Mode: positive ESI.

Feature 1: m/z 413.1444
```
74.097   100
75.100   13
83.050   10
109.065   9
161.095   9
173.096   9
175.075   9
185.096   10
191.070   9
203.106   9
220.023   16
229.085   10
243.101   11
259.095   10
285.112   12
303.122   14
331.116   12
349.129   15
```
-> Ion C19H25O10+, likely [M+H]+ of C19H24O10; structure open. Much of the strong signal is not assigned to this ion. Observed at 209 s.

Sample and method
Source given for the study: environmental samples
Instrument: Q Exactive
Run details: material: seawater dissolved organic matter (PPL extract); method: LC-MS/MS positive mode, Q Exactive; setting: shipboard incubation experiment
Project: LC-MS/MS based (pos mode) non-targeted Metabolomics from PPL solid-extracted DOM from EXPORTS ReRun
